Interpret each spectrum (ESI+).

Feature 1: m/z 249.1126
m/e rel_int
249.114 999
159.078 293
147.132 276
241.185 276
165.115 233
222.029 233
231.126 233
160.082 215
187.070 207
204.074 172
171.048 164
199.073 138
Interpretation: Tentative composition C14H17O4+. This scan alone may not settle the call. Much of the strong signal is not assigned to this ion. It comes off at 2.7 min.

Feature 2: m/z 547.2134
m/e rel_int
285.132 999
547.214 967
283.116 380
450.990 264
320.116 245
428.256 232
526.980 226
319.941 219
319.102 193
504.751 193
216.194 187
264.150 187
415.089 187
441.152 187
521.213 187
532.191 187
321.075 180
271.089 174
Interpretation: The ion is C26H36NaO11+. This ion alone may not settle the call. It comes off at 3.0 min.

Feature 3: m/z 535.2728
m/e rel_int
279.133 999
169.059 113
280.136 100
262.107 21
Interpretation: Tentative composition C24H40N4NaO8+. Class: Carboxylic acids and derivatives. Estimated probability 0.80. It comes off at 2.8 min.

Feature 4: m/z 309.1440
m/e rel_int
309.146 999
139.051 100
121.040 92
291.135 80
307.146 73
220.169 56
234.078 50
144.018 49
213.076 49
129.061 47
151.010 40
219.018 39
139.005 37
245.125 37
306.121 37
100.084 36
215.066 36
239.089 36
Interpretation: Mass differences fit H2O to 291.135. Tentative composition C15H21N2O5+. This scan alone may not settle the call. It comes off at 3.0 min.

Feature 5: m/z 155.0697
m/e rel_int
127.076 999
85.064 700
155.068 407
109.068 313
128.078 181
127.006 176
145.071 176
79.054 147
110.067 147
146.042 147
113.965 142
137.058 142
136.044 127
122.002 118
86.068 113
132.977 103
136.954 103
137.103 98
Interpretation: The ion is C8H11O3+. This scan alone may not settle the call. Estimated probability 0.98. It comes off at 2.9 min.

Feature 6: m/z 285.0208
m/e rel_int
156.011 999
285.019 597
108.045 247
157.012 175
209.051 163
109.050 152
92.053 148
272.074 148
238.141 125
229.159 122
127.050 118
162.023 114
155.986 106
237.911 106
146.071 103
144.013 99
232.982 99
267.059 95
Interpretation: [M+H]+ of C10H9ClN4O2S; best candidate, uncertain: Sulfachloropyridazine, Nc1ccc(S(=O)(=O)Nc2ccc(Cl)nn2)cc1. Estimated probability 0.57. It comes off at 2.8 min.
Structure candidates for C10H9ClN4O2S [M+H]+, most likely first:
- Sulfachloropyridazine, Nc1ccc(S(=O)(=O)Nc2ccc(Cl)nn2)cc1 (0.57)
- Sulfaclozine, Nc1ccc(S(=O)(=O)Nc2cncc(Cl)n2)cc1 (0.35)
- not listed (0.08)

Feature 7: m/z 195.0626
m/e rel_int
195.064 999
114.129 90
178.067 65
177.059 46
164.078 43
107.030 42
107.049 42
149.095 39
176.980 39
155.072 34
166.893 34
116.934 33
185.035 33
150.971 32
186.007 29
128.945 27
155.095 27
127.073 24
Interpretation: The ion is C8H12NaO4+. This ion alone may not settle the call. It comes off at 2.9 min.

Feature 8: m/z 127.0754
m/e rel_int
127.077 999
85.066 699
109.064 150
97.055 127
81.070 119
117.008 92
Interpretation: Mass differences fit H2O to 109.064, C2H2O to 85.066, CH2O2 to 81.070. Main product ions: 109.064 C7H9O+, 85.066 C5H9O+, 81.070 C6H9+. Likely formula C7H10O2 ([M+H]+, ion C7H11O2+). Estimated probability 0.86. It comes off at 2.6 min.
Structure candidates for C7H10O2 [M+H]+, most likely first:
- CC1CC(C)C(=O)C1=O (0.22)
- [(1E,3E)-penta-1,3-dienyl] acetate, CC=CC=COC(C)=O (0.07)
- 2-(2-methylprop-2-enyl)-1,3-dioxole, C=C(C)CC1OC=CO1 (0.06)
- not listed (0.65)

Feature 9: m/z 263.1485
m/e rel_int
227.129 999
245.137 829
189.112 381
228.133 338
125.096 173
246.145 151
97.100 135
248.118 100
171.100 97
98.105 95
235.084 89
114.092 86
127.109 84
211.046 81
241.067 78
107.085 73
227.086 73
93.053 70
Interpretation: Mass differences fit H2O to 245.137, 2 H2O to 227.129. Likely formula C12H22O6 ([M+H]+, ion C12H23O6+). Estimated probability 0.72. It comes off at 3.0 min.

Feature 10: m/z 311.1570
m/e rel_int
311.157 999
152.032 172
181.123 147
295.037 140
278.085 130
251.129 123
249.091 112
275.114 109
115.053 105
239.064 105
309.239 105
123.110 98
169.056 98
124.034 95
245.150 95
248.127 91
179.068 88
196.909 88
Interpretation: Tentative composition C13H24N2NaO5+. This ion alone may not settle the call. It comes off at 2.7 min.

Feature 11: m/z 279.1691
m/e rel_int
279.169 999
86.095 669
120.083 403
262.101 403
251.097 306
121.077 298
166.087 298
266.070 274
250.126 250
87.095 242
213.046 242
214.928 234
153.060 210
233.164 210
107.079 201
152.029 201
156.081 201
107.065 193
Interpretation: Mass differences fit CH2O2 to 233.164. The ion is C15H23N2O3+. This scan alone may not settle the call. It comes off at 2.7 min.

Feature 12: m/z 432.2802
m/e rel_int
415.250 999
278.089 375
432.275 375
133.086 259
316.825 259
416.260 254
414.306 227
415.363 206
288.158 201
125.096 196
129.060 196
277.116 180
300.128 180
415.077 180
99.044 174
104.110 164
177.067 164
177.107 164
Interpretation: The ion is C18H42NO10+. This scan alone may not settle the call. Much of the strong signal is not assigned to this ion. It comes off at 2.6 min.

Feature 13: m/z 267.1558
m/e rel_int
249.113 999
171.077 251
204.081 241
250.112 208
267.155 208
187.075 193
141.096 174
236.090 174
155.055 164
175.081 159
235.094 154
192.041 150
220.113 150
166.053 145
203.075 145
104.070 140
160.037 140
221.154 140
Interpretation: Tentative composition C15H23O4+. This scan alone may not settle the call. Much of the strong signal is not assigned to this ion. It comes off at 2.7 min.

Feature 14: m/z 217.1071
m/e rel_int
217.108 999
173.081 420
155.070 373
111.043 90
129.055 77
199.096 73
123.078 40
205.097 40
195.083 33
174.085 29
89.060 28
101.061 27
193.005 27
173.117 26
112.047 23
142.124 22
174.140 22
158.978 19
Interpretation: Mass differences fit H2O to 199.096. The ion is C10H17O5+. This scan alone may not settle the call. Estimated probability 0.97. It comes off at 2.7 min.

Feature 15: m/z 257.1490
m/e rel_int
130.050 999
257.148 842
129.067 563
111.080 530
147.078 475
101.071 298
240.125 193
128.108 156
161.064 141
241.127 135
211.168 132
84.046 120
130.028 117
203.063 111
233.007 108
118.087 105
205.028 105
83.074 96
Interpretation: Mass differences fit NH3 to 240.125, C5H7NO3 to 128.108. Main product ions: 147.078 C5H11N2O3+, 130.050 C5H8NO3+, 129.067 C5H9N2O2+, 111.080 C7H11O+. Likely formula C12H20N2O4 ([M+H]+, ion C12H21N2O4+). Estimated probability 0.84. It comes off at 2.6 min.
Structure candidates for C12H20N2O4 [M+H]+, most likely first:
- 5-amino-2-(3-methylidenehexanoylamino)-5-oxopentanoic acid, C=C(CCC)CC(=O)NC(CCC(N)=O)C(=O)O (0.20)
- 5-amino-2-(hept-2-enoylamino)-5-oxopentanoic acid, CCCCC=CC(=O)NC(CCC(N)=O)C(=O)O (in silico) (0.04)
- N(2)-[(2E)-3-methylhex-2-enoyl]-glutamine, CCCC(C)=CC(=O)NC(CCC(N)=O)C(=O)O (0.04)
- not listed (0.72)

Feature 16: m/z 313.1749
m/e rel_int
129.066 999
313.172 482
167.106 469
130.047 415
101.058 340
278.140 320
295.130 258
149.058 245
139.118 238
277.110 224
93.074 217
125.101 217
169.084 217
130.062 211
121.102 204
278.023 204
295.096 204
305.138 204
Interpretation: Mass differences fit H2O + NH3 to 278.140. Tentative composition C15H25N2O5+. Class: Carboxylic acids and derivatives. Estimated probability 0.89. It comes off at 2.9 min.

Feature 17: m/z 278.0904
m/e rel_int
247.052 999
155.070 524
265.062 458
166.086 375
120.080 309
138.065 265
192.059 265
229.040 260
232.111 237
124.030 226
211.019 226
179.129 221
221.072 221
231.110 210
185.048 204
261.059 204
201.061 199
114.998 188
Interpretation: No confident formula. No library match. It comes off at 2.6 min.

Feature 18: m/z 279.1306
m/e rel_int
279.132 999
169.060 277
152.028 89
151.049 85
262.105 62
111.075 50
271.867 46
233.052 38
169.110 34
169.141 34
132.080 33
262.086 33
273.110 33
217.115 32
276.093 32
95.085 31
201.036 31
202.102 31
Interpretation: Mass differences fit NH3 to 262.105. The ion is C12H20N2NaO4+. This ion alone may not settle the call. It comes off at 2.8 min.

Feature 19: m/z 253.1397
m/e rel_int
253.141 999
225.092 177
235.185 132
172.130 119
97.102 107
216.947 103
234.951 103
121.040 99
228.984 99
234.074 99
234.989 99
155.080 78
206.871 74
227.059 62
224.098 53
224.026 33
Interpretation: Tentative composition C12H22NaO4+. This scan alone may not settle the call. It comes off at 3.0 min.

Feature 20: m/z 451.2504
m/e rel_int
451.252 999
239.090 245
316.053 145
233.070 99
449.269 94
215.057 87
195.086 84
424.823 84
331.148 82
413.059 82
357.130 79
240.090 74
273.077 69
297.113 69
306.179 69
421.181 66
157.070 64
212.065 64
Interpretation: The ion is C19H40NaO10+. This ion alone may not settle the call. It comes off at 2.9 min.

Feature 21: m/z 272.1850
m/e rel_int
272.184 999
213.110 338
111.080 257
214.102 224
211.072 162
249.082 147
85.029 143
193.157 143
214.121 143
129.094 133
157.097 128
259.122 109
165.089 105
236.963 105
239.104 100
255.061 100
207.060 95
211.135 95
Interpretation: Mass differences fit C3H9N to 213.110. Tentative composition C14H26NO4+. This scan alone may not settle the call. It comes off at 3.0 min.

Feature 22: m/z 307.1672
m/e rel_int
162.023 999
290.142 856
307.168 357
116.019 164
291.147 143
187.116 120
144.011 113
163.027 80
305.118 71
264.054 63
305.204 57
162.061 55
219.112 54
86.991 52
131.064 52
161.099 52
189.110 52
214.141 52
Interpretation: Mass differences fit NH3 to 290.142. Tentative composition C13H27N2O4S+. This scan alone may not settle the call. Estimated probability 0.70. It comes off at 2.9 min.

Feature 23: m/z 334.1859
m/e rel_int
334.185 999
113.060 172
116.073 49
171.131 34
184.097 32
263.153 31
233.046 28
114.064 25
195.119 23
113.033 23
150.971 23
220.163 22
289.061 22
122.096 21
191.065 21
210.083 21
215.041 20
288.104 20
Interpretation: Small ions: 113.033 C4H5N2O2+. No confident formula. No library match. It comes off at 2.8 min.

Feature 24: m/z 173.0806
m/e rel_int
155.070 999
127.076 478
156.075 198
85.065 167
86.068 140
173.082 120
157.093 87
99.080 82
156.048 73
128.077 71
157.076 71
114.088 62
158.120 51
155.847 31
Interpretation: Mass differences fit H2O to 155.070, CH2O2 to 127.076. Likely formula C8H12O4 ([M+H]+, ion C8H13O4+). This scan alone may not settle the call. Estimated probability 0.85. It comes off at 2.9 min.
Structure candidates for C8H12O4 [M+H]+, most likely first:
- 1,2-Cyclohexanedicarboxylic acid, O=C(O)C1CCCCC1C(=O)O (0.12)
- 1,4-Cyclohexanedicarboxylic acid, O=C(O)C1CCC(C(=O)O)CC1 (0.06)
- not listed (0.82)

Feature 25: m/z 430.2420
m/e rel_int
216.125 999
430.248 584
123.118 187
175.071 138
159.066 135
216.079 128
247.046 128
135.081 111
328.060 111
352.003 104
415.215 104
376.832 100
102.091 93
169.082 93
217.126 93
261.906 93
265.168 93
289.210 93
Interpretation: [M+H]+ of C21H35NO8, probably COC(=O)CCC(=O)OCCN1C(C)(C)CC(OC(=O)CCC(=O)OC)CC1(C)C. This scan alone may not settle the call. Estimated probability 0.73. It comes off at 3.0 min.
Structure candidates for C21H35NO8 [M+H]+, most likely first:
- COC(=O)CCC(=O)OCCN1C(C)(C)CC(OC(=O)CCC(=O)OC)CC1(C)C (0.73)
- not listed (0.27)

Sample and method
Species: Homo sapiens
Instrument: maXis
Study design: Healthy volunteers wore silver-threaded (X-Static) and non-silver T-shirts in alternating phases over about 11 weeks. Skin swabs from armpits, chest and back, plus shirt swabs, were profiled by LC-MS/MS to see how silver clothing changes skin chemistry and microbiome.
Material: skin swab, armpit
Method: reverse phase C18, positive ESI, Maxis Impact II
Time: Week 7
Clinical group: healthy
Data set: Lululemon clothes study
Keywords: clothes, beauty
